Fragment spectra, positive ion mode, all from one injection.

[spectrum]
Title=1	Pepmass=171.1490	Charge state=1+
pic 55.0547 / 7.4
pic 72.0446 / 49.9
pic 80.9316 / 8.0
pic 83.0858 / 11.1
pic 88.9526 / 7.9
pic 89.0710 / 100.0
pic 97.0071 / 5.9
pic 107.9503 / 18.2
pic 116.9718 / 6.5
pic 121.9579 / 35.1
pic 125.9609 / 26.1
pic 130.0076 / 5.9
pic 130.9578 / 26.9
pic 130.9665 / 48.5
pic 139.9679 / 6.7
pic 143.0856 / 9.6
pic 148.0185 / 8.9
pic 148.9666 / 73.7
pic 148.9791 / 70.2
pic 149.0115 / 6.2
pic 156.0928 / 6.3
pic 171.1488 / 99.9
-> Likely formula C9H18N2O ([M+H]+, ion C9H19N2O+). Eluted at 237 s.

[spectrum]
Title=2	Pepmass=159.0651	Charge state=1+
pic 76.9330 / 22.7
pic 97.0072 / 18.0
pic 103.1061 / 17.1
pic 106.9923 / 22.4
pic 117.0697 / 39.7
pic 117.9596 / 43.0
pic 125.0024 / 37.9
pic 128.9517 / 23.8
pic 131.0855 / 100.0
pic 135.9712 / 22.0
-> Tentative composition C7H11O4+. A better scan would help confirm this. Eluted at 237 s.

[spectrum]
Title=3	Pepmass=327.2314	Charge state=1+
pic 93.0699 / 7.2 C7H9+
pic 104.1367 / 7.0
pic 159.1166 / 8.8 C12H15+ (loss of C10H16O2)
pic 161.8193 / 5.7
pic 171.1167 / 8.4 C13H15+ (loss of C9H16O2)
pic 199.1491 / 7.5
pic 253.1941 / 45.0 C19H25+ (loss of C3H6O2)
pic 281.2275 / 6.9
pic 327.2321 / 100.0 C22H31O2+ (precursor)
-> Tentatively Testosterone propionate, CCC(=O)OC1CCC2C3CCC4=CC(=O)CCC4(C)C3CCC12C (C22H32O3, [M+H-H2O]+). Confidence 0.57. Eluted at 238 s.
Chance of each structure: Testosterone propionate, CCC(=O)OC1CCC2C3CCC4=CC(=O)CCC4(C)C3CCC12C as [M+H-H2O]+ (0.57); CCOC(=O)C1(C)C(O)CCC2(C)C3CCC4(C)CC3(CCC21)CC4=O as [M+H-2H2O]+ (0.03); none of these (0.40)

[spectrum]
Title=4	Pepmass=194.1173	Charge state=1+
pic 58.0655 / 19.2 C3H8N+ (loss of C8H8O2)
pic 71.9521 / 5.1
pic 107.0486 / 2.8 C7H7O+ (loss of C4H9NO)
pic 130.9887 / 2.2
pic 135.0439 / 63.9 C8H7O2+ (loss of C3H9N)
pic 161.8337 / 1.5
pic 167.1063 / 1.8
pic 194.1174 / 100.0 C11H16NO2+ (precursor)
-> Tentatively (4-carboxyphenyl)methyl-trimethylazanium, C[N+](C)(C)Cc1ccc(C(=O)O)cc1 (C11H16NO2, [M]+). Confidence 0.58. Eluted at 240 s.
Chance of each structure for C11H16NO2 [M]+: (4-carboxyphenyl)methyl-trimethylazanium, C[N+](C)(C)Cc1ccc(C(=O)O)cc1 (0.58); (3-carboxyphenyl)methyl-trimethylazanium, C[N+](C)(C)Cc1cccc(C(=O)O)c1 (0.06); none of these (0.36)

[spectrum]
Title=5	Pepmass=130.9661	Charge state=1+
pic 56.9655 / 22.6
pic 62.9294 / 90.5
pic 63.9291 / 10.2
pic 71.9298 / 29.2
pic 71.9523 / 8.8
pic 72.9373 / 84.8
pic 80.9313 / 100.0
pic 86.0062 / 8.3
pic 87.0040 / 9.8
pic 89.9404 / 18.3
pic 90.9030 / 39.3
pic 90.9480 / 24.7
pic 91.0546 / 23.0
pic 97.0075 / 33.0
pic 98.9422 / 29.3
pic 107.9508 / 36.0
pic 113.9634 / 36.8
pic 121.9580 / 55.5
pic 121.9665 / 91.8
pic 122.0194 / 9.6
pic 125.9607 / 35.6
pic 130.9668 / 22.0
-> Reads as inorganic or metal-containing ion. Confidence 0.80. Eluted at 244 s.

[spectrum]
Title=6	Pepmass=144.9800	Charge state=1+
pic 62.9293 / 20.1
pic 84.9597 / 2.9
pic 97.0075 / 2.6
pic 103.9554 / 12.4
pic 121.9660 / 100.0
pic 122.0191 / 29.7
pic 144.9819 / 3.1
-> Reads as inorganic or metal-containing ion. Confidence 0.80. Eluted at 245 s.

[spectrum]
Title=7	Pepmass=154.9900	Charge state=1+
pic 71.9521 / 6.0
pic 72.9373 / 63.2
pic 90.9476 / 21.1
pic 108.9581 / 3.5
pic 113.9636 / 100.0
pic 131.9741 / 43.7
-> Reads as inorganic or metal-containing ion. Confidence 0.80. Eluted at 246 s.

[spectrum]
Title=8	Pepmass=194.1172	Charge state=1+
pic 58.0655 / 21.1 C3H8N+ (loss of C8H8O2)
pic 59.0736 / 1.3
pic 71.9519 / 5.8
pic 84.9597 / 1.5
pic 129.9783 / 1.5
pic 130.9886 / 1.5
pic 135.0439 / 63.7 C8H7O2+ (loss of C3H9N)
pic 136.0473 / 1.9
pic 194.1173 / 100.0 C11H16NO2+ (precursor)
-> Tentatively (4-carboxyphenyl)methyl-trimethylazanium, C[N+](C)(C)Cc1ccc(C(=O)O)cc1 (C11H16NO2, [M]+). Confidence 0.57. Eluted at 251 s.
Chance of each structure for C11H16NO2 [M]+: (4-carboxyphenyl)methyl-trimethylazanium, C[N+](C)(C)Cc1ccc(C(=O)O)cc1 (0.57); (3-carboxyphenyl)methyl-trimethylazanium, C[N+](C)(C)Cc1cccc(C(=O)O)c1 (0.06); none of these (0.37)

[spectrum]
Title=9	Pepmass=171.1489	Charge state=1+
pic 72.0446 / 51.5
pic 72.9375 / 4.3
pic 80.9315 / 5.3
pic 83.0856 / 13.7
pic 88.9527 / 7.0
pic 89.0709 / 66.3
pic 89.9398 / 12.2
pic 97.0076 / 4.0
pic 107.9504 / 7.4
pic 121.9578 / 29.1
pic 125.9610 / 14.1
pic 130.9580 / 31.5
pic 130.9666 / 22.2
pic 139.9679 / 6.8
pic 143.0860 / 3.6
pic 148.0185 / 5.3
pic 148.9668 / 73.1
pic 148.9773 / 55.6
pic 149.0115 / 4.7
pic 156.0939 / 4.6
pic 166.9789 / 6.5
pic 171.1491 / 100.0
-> Likely formula C9H18N2O ([M+H]+, ion C9H19N2O+). Eluted at 253 s.

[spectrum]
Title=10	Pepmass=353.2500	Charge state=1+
pic 136.8456 / 5.9
pic 143.0860 / 12.5 C11H11+
pic 157.1010 / 6.8 C12H13+ (loss of C12H20O2)
pic 159.1177 / 6.4 C12H15+ (loss of C12H18O2)
pic 169.1014 / 8.5 C13H13+ (loss of C11H20O2)
pic 171.1176 / 7.9 C13H15+ (loss of C11H18O2)
pic 235.1486 / 30.6 C18H19+ (loss of C6H14O2)
pic 243.1372 / 9.8 C16H19O2+ (loss of C8H14)
pic 253.1584 / 12.6 C18H21O+ (loss of C6H12O)
pic 253.7213 / 5.5
pic 271.1703 / 29.8
pic 297.1851 / 8.1 C20H25O2+ (loss of C4H8)
pic 307.2413 / 6.9 C23H31+ (loss of CH2O2)
pic 317.2258 / 11.0 C24H29+ (loss of 2 H2O)
pic 335.2367 / 36.4 C24H31O+ (loss of H2O)
pic 353.2489 / 100.0 C24H33O2+ (precursor)
-> Tentative composition C24H33O2+. Confidence 0.80. Eluted at 278 s.

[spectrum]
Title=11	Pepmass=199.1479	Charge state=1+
pic 56.0465 / 2.2
pic 74.0967 / 31.0
pic 91.0544 / 5.6 C7H7+ (loss of C8H12)
pic 100.0760 / 11.0
pic 119.0859 / 3.4 C9H11+ (loss of C6H8)
pic 143.0853 / 22.1 C11H11+ (loss of C4H8)
pic 157.1013 / 22.9 C12H13+ (loss of C3H6)
pic 171.1170 / 6.2 C13H15+ (loss of C2H4)
pic 199.1481 / 100.0 C15H19+ (precursor)
-> Tentative composition C15H19+. Possibly formed in the source. Confidence 0.64. Eluted at 282 s.

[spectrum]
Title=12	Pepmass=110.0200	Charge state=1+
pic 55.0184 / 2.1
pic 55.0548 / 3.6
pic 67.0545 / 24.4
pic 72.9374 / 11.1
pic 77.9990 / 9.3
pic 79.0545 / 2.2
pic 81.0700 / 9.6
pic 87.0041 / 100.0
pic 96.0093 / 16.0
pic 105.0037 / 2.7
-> No confident match or formula. Eluted at 285 s.

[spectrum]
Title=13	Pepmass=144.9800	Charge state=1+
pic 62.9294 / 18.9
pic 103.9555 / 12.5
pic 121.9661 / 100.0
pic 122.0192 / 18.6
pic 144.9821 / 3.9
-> Reads as inorganic or metal-containing ion. Confidence 0.80. Eluted at 293 s.

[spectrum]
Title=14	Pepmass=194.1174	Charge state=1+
pic 58.0656 / 16.2 C3H8N+ (loss of C8H8O2)
pic 61.9382 / 1.2
pic 71.9521 / 10.9
pic 84.9596 / 1.3
pic 105.0696 / 1.3
pic 109.9580 / 1.2
pic 111.9683 / 6.5
pic 112.9668 / 1.7
pic 112.9784 / 2.7
pic 129.9787 / 2.2
pic 130.9892 / 2.6
pic 133.1007 / 1.2
pic 135.0440 / 57.2 C8H7O2+ (loss of C3H9N)
pic 136.0480 / 2.6
pic 148.9771 / 1.4
pic 172.0054 / 1.4
pic 175.1487 / 1.4
pic 194.1175 / 100.0 C11H16NO2+ (precursor)
-> Likely formula C11H16NO2 ([M]+, ion C11H16NO2+). Confidence 0.80. Eluted at 300 s.
Chance of each structure for C11H16NO2 [M]+: (4-carboxyphenyl)methyl-trimethylazanium, C[N+](C)(C)Cc1ccc(C(=O)O)cc1 (0.48); (3-carboxyphenyl)methyl-trimethylazanium, C[N+](C)(C)Cc1cccc(C(=O)O)c1 (0.03); none of these (0.49)

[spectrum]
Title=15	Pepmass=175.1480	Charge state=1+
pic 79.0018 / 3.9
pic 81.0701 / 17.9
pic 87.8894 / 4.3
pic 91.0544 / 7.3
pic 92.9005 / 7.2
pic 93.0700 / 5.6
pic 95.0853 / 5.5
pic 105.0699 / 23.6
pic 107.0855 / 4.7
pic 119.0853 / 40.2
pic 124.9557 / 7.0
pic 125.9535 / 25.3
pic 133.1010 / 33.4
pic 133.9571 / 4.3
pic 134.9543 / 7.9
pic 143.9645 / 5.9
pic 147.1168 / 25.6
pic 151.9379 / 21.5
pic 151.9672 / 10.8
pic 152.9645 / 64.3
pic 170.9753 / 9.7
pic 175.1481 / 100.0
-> Ion formula C13H19+; adduct and structure open. A better scan would help confirm this. Eluted at 301 s.

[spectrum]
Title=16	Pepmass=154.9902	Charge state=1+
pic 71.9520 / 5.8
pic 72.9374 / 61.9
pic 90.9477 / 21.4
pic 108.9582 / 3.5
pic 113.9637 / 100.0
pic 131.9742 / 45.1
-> Reads as inorganic or metal-containing ion. Confidence 0.80. Eluted at 302 s.

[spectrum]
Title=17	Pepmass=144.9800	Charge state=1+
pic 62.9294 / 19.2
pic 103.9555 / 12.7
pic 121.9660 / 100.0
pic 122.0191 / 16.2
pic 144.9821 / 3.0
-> Reads as inorganic or metal-containing ion. Confidence 0.80. Eluted at 304 s.

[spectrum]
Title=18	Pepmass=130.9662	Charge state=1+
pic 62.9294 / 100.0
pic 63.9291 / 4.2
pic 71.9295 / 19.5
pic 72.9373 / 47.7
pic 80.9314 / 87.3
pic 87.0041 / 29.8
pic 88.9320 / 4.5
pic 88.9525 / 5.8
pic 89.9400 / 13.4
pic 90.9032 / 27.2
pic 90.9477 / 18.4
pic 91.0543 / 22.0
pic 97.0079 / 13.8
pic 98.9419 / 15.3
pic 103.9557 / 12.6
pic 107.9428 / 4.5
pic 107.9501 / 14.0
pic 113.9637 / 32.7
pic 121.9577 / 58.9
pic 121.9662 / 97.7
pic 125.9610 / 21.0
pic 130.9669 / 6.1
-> Reads as inorganic or metal-containing ion. Confidence 0.80. Eluted at 312 s.

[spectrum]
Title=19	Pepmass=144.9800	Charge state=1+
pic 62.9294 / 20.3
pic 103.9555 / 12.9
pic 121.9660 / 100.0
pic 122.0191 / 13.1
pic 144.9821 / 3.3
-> Reads as inorganic or metal-containing ion. Confidence 0.80. Eluted at 314 s.

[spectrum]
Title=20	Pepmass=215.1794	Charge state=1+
pic 81.0700 / 3.0 C6H9+ (loss of C10H14)
pic 91.0543 / 1.8 C7H7+ (loss of C9H16)
pic 95.0854 / 8.1 C7H11+ (loss of C9H12)
pic 105.0697 / 6.6 C8H9+ (loss of C8H14)
pic 107.0855 / 7.9 C8H11+ (loss of C8H12)
pic 109.1011 / 1.9 C8H13+ (loss of C8H10)
pic 119.0852 / 5.3 C9H11+ (loss of C7H12)
pic 121.1012 / 7.4 C9H13+ (loss of C7H10)
pic 123.9547 / 2.6
pic 131.0851 / 2.9 C10H11+ (loss of C6H12)
pic 132.9550 / 5.7
pic 133.1013 / 6.8 C10H13+ (loss of C6H10)
pic 145.1008 / 8.5 C11H13+ (loss of C5H10)
pic 150.9657 / 15.3
pic 151.9383 / 2.2
pic 157.0258 / 6.1
pic 159.1167 / 11.2 C12H15+ (loss of C4H8)
pic 168.9767 / 2.8
pic 173.1324 / 6.1 C13H17+ (loss of C3H6)
pic 176.9385 / 1.9
pic 187.1480 / 2.8 C14H19+ (loss of C2H4)
pic 215.1795 / 100.0 C16H23+ (precursor)
-> Tentative composition C16H23+. Confidence 0.77. Eluted at 320 s.

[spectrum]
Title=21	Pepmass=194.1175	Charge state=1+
pic 58.0656 / 19.0 C3H8N+ (loss of C8H8O2)
pic 66.0239 / 1.3
pic 71.9521 / 10.8
pic 84.9600 / 1.3
pic 107.0492 / 2.1
pic 109.9588 / 1.8
pic 111.9683 / 10.6
pic 112.9666 / 2.7
pic 112.9786 / 1.6
pic 129.9789 / 6.3
pic 130.9664 / 1.6
pic 130.9772 / 1.5
pic 130.9888 / 6.0
pic 135.0440 / 58.2 C8H7O2+ (loss of C3H9N)
pic 136.0479 / 1.5
pic 148.9767 / 5.9
pic 194.1174 / 100.0 C11H16NO2+ (precursor)
-> Likely formula C11H16NO2 ([M]+, ion C11H16NO2+). Confidence 0.74. Eluted at 329 s.
Chance of each structure for C11H16NO2 [M]+: (4-carboxyphenyl)methyl-trimethylazanium, C[N+](C)(C)Cc1ccc(C(=O)O)cc1 (0.53); none of these (0.47)

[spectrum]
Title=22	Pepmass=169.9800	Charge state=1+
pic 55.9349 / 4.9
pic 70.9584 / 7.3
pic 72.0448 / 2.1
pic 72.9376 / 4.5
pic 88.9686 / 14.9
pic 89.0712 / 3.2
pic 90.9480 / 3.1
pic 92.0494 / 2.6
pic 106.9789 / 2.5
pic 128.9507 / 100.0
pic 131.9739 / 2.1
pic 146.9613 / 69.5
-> Reads as inorganic or metal-containing ion. Confidence 0.80. Eluted at 330 s.

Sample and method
Sample origin: Rattus norvegicus
Instrument: Q Exactive
Extract: 50% MeOH
Setting: site MI
Method: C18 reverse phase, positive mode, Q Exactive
Material: cecum
Project: CMI - SEED - Cecum Metabolomics
